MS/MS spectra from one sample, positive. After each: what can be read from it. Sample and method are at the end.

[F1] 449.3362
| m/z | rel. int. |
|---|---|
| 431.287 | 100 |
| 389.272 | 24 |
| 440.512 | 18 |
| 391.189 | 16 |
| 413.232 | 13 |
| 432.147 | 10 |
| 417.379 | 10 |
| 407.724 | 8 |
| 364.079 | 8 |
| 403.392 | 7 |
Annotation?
Ion formula probably C26H45N2O4+. A better scan would help confirm this. Some main peaks are unassigned, so the spectrum may be mixed. Retention 717 s.

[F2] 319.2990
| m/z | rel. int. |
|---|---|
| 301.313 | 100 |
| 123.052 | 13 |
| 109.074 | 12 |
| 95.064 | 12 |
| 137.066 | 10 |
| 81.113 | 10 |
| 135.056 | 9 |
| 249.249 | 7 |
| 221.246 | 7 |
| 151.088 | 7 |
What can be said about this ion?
Composition C22H39O+; not identified further. A better scan would help confirm this. Some main peaks are unassigned, so the spectrum may be mixed. Retention 721 s.

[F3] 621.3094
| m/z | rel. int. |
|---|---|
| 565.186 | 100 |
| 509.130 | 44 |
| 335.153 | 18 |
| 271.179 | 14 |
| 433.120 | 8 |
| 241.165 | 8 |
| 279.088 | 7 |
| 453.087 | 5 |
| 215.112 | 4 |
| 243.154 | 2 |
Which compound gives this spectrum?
Composition C33H51O7P2+; not identified further. A better scan would help confirm this. Some main peaks are unassigned, so the spectrum may be mixed. Retention 722 s.

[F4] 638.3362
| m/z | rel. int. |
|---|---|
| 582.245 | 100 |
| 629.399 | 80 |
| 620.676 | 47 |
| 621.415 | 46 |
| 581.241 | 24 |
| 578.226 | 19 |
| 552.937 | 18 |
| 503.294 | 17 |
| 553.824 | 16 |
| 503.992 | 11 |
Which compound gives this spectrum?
Ion formula probably C33H54NO7P2+. This ion alone may not settle the call. Some main peaks are unassigned, so the spectrum may be mixed. Retention 729 s.

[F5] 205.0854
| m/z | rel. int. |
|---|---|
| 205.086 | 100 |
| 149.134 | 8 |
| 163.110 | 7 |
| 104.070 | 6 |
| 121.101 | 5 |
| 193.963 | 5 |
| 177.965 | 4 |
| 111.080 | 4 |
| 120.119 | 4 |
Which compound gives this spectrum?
Ion formula probably C12H13O3+. A better scan would help confirm this. Retention 733 s.

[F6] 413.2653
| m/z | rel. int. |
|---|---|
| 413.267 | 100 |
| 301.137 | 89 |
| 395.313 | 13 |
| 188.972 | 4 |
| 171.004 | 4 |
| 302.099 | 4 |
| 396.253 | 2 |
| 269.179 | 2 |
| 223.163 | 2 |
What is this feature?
Ion formula probably C24H38NaO4+. Retention 736 s.

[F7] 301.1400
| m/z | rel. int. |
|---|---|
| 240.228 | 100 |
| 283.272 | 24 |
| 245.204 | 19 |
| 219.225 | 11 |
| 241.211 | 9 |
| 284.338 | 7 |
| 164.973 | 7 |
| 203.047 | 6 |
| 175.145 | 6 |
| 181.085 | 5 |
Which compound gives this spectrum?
Ion formula probably C16H22NaO4+. A better scan would help confirm this. Some main peaks are unassigned, so the spectrum may be mixed. Retention 742 s.

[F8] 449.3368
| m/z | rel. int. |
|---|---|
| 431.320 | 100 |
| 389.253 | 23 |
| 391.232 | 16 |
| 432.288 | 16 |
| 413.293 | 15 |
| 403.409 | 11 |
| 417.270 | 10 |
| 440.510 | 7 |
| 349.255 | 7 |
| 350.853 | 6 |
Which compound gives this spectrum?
Ion formula probably C26H45N2O4+. A better scan would help confirm this. Retention 750 s.

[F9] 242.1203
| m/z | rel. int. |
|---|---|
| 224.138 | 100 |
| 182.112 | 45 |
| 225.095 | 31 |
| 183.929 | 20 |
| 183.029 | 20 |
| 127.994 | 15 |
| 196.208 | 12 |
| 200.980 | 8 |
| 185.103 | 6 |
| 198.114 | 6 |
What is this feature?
Ion formula probably C12H20NO2S+. A better scan would help confirm this. Some main peaks are unassigned, so the spectrum may be mixed. Retention 757 s.

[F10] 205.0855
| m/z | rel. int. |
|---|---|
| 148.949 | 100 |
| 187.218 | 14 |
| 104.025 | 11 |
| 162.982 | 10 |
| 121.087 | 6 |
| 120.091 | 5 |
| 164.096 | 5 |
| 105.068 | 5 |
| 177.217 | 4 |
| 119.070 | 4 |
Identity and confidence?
Ion formula probably C12H13O3+. A better scan would help confirm this. Some main peaks are unassigned, so the spectrum may be mixed. Retention 760 s.

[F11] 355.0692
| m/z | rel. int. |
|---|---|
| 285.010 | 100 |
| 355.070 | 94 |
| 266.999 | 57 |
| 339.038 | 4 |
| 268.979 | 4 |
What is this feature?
Likely siloxane background ion. (p = 0.95). Retention 782 s.

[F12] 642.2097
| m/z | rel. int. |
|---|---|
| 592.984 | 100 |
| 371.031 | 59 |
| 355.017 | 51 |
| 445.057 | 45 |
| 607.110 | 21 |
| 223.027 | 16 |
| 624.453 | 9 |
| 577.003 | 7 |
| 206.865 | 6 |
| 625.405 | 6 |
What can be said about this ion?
Likely siloxane background ion. A better scan would help confirm this. (p = 0.93). Retention 789 s.

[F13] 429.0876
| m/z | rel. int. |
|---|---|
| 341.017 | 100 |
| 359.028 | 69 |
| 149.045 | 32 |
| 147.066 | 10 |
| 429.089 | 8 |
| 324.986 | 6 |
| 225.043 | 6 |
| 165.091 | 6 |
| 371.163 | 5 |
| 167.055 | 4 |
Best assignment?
Likely siloxane background ion. (p = 0.95). Retention 795 s.

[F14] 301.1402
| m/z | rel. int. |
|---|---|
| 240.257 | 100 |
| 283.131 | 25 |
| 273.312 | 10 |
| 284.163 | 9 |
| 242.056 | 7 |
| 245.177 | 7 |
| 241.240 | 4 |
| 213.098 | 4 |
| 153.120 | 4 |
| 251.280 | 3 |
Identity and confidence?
Composition C16H22NaO4+; not identified further. This ion alone may not settle the call. Retention 798 s.

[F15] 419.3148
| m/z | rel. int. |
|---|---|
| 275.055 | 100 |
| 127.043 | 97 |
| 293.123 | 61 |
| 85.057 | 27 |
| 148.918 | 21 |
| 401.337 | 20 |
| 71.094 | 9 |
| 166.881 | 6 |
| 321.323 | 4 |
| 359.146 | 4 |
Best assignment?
Ion formula probably C26H43O4+. Some main peaks are unassigned, so the spectrum may be mixed. Retention 802 s.

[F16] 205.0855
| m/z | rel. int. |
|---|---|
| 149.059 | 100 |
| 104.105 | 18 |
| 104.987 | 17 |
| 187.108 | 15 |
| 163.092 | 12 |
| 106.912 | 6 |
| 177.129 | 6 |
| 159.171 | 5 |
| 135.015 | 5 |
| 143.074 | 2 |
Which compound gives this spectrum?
Ion formula probably C12H13O3+. A better scan would help confirm this. (p = 0.83). Retention 808 s.
Fragment ions: 149.059: C9H9O2+ loss of C3H4O

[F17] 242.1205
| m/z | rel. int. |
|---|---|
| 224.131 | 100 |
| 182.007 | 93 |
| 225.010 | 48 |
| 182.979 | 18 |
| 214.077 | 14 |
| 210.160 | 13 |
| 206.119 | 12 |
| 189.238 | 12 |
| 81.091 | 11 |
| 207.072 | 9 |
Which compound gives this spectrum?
Ion formula probably C12H20NO2S+. A better scan would help confirm this. Some main peaks are unassigned, so the spectrum may be mixed. Retention 811 s.

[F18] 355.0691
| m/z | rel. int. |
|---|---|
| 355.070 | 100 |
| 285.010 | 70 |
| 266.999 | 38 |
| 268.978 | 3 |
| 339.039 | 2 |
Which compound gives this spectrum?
Likely siloxane background ion. (p = 0.95). Retention 815 s.

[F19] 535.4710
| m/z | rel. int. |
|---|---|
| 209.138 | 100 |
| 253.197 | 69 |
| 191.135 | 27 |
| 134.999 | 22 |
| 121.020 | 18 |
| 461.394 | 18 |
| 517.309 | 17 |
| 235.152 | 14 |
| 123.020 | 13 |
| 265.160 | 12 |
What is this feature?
Ion formula probably C34H63O4+. A better scan would help confirm this. Some main peaks are unassigned, so the spectrum may be mixed. Retention 819 s.

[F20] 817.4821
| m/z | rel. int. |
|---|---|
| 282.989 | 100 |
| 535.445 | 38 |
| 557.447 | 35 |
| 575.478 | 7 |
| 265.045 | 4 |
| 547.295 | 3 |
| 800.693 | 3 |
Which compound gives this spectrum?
Composition C40H75NaO13P+; not identified further. A better scan would help confirm this. Retention 823 s.

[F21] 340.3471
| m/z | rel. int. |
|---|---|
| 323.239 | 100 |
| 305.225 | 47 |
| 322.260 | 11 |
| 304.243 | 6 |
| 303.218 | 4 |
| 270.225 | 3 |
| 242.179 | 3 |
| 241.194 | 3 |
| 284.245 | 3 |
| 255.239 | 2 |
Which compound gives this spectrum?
Ion formula probably C22H44NO+. The selected precursor is its M+2 isotope peak. Retention 828 s.

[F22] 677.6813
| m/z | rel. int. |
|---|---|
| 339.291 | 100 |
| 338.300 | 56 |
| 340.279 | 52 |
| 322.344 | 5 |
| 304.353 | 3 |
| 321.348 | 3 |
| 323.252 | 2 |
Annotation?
Composition C44H87N2O2+; not identified further. The selected precursor is its M+2 isotope peak. Retention 828 s.

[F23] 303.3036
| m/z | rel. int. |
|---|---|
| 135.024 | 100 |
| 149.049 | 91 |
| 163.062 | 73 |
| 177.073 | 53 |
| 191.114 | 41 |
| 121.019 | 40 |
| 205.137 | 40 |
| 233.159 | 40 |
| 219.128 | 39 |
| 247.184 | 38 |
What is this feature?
Composition C22H39+; not identified further. A better scan would help confirm this. Some main peaks are unassigned, so the spectrum may be mixed. Retention 829 s.

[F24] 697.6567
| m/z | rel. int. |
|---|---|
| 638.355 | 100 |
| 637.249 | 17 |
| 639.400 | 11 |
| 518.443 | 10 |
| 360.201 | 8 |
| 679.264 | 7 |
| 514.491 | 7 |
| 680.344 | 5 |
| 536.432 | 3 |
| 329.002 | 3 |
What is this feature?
Composition C44H86N2NaO2+; not identified further. This ion alone may not settle the call. Some main peaks are unassigned, so the spectrum may be mixed. Retention 831 s.

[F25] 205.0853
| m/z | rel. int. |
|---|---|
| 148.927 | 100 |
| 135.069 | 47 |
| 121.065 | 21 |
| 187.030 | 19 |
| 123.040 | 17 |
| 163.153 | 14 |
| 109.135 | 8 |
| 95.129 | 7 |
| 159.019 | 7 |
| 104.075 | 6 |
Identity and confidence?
Composition C12H13O3+; not identified further. A better scan would help confirm this. Some main peaks are unassigned, so the spectrum may be mixed. Retention 833 s.

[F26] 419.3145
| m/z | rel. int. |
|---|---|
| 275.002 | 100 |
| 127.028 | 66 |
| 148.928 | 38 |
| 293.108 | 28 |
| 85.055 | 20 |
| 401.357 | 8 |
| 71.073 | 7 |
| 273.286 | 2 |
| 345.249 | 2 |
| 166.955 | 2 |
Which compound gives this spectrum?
Composition C26H43O4+; not identified further. A better scan would help confirm this. Some main peaks are unassigned, so the spectrum may be mixed. Retention 836 s.

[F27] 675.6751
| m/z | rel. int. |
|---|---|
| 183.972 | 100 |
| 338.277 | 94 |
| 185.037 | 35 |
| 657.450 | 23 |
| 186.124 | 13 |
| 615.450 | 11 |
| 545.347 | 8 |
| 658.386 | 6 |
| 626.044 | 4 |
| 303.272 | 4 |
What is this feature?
Composition C44H87N2O2+; not identified further. A better scan would help confirm this. Some main peaks are unassigned, so the spectrum may be mixed. Retention 840 s.

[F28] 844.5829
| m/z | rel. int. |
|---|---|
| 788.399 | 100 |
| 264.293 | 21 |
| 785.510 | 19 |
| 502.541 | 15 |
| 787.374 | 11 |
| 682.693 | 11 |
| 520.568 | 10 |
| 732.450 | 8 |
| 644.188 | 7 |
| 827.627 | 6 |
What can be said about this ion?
Ion formula probably C49H83NO8P+. A better scan would help confirm this. Some main peaks are unassigned, so the spectrum may be mixed. Retention 844 s.

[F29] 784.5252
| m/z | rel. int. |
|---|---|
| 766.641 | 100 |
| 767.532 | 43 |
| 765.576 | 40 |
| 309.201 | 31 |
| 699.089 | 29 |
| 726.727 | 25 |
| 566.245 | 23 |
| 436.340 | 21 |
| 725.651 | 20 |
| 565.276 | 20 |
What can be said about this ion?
Ion formula probably C48H70N3O6+. This ion alone may not settle the call. Some main peaks are unassigned, so the spectrum may be mixed. Retention 848 s.

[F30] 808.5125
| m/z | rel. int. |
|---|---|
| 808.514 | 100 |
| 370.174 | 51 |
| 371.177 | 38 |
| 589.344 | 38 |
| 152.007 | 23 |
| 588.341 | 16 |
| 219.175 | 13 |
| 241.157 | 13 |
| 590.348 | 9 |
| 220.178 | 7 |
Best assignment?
Ion formula probably C48H69N3NaO6+. The selected precursor is its M+2 isotope peak. (p = 0.72). Retention 848 s.

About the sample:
Organism: Homo sapiens
Instrument: LTQ Velos ETD
Sample metadata: clinical group: undiagnosed disease network participant (proband or relative); method: LC-MS/MS lipidomics positive mode; material: blood plasma
Data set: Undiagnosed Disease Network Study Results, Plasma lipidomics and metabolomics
